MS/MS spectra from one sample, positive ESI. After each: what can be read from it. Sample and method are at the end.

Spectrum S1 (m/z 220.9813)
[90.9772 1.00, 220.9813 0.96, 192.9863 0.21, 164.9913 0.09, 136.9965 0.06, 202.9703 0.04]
Reads as inorganic or metal-containing ion. tR 44 s.

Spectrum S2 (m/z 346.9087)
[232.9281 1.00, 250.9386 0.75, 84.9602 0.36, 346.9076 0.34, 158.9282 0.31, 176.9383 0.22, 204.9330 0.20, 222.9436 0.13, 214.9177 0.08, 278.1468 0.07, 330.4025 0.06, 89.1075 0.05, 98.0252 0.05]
Reads as inorganic or metal-containing ion. tR 45 s.

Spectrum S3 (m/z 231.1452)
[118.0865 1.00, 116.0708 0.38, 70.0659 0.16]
C9H19N4O3+; most likely C9H19N4O3 as [M]+. No structure assigned. Likely class: Carboxylic acids and derivatives. tR 55 s.
Possible structures for C9H19N4O3 [M]+ (probability): C[N+](C)(C)CC(=O)OCCOCCN=[N+]=[N-] (in silico) 16% | not listed 84%
Fragment ions: m/z 70.0659 C4H8N+ | m/z 116.0708 C5H10NO2+ | m/z 118.0865 C5H12NO2+

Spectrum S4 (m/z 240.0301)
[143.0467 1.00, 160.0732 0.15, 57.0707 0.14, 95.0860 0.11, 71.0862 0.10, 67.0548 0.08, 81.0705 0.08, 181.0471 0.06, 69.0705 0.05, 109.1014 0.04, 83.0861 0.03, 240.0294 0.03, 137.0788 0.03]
Precursor loses SO3 to 160.0732. tR 156 s.

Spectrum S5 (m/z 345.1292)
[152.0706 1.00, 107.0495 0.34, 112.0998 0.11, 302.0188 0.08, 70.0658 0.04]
[M+NH4]+ of C14H17NO8; a weak lead is Acetaminophen glucuronide, CC(=O)Nc1ccc(OC2OC(C(=O)O)C(O)C(O)C2O)cc1 or something close to it. Likely class: Organooxygen compounds. tR 169 s.
Possible structures for C14H17NO8 [M+NH4]+ (probability): Acetaminophen glucuronide, CC(=O)Nc1ccc(OC2OC(C(=O)O)C(O)C(O)C2O)cc1 61% | not listed 39%
Fragment ions: m/z 107.0495 C7H7O+ | m/z 152.0706 C8H10NO2+

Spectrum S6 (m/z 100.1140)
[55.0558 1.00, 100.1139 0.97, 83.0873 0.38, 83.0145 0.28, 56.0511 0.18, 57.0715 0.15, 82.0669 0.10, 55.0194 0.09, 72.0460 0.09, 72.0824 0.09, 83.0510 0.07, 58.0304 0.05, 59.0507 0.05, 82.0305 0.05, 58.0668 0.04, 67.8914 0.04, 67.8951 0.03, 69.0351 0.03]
Precursor loses NH3 to 83.0873, C2H7N to 55.0558. tR 293 s.

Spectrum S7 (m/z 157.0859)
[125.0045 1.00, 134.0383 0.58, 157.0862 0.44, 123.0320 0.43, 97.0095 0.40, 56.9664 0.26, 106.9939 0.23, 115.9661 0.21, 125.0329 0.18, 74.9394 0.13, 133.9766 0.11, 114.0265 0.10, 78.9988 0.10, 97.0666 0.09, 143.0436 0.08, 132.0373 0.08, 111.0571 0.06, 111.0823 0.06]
Best ion formula, uncertain: C8H13O3+. This spectrum alone may not be enough to confirm it. Some main peaks are unassigned, so the spectrum may be mixed. tR 294 s.

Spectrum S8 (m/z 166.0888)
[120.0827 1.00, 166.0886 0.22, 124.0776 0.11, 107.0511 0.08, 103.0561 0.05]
Precursor loses C2H2O to 124.0776, CH2O2 to 120.0827. tR 301 s.

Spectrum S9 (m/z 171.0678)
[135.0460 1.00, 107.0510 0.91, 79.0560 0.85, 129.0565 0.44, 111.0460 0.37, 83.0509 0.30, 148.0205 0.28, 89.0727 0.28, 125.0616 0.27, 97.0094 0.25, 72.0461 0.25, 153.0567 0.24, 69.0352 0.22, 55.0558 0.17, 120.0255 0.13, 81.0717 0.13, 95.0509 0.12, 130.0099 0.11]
Precursor loses 2 H2O to 135.0460, C2H2O to 129.0565, C2H4O2 to 111.0460, CH2O2 + H2O to 107.0510. tR 303 s.

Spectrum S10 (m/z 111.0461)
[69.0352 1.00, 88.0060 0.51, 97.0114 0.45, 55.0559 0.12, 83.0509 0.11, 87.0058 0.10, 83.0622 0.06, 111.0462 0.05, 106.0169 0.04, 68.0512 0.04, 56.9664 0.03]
Precursor loses CO to 83.0509, C2H2O to 69.0352. tR 303 s.

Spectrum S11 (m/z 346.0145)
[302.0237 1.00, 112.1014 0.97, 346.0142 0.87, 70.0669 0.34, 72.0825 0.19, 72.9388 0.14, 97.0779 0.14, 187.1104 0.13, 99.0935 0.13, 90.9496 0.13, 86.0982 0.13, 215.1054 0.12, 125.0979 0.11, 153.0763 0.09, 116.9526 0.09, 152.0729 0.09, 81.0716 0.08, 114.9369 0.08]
Likely calcium adduct ion: CaC15H13NO4Cl+. tR 309 s.

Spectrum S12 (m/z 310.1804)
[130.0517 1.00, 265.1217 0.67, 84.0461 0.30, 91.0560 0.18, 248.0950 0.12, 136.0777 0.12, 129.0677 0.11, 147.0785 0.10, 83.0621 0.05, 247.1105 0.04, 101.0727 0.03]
Best ion formula, uncertain: C20H24NO2+. This spectrum alone may not be enough to confirm it. Some main peaks are unassigned, so the spectrum may be mixed. tR 315 s.

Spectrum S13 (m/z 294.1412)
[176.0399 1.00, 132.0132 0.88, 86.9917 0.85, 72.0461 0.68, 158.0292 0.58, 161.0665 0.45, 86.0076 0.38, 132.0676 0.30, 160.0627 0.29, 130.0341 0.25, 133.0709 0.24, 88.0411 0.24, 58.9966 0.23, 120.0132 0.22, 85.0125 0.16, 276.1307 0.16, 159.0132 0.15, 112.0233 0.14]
Precursor loses H2O to 276.1307. Low-mass fragments fit 160.0627 C7H6N5+. tR 325 s.

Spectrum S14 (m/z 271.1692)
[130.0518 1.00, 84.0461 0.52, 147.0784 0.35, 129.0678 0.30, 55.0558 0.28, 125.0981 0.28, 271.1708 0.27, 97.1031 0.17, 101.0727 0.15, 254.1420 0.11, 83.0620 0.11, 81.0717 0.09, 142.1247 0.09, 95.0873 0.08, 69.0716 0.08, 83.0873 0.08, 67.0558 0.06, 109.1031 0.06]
Best ion formula, uncertain: C18H23O2+. Possibly formed in the source. Some main peaks are unassigned, so the spectrum may be mixed. tR 340 s.

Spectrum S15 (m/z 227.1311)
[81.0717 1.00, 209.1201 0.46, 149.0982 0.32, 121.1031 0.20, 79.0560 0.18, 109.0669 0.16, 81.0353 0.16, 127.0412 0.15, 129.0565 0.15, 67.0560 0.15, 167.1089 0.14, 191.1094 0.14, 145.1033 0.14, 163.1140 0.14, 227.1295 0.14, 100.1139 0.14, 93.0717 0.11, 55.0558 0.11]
Precursor loses H2O to 209.1201, 2 H2O to 191.1094. tR 343 s.

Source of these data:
Source: Homo sapiens
Study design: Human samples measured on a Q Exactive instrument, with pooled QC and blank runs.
Method: Q Exactive
Data set: data grenoble-08-06-2020-blabla
Tags: chu
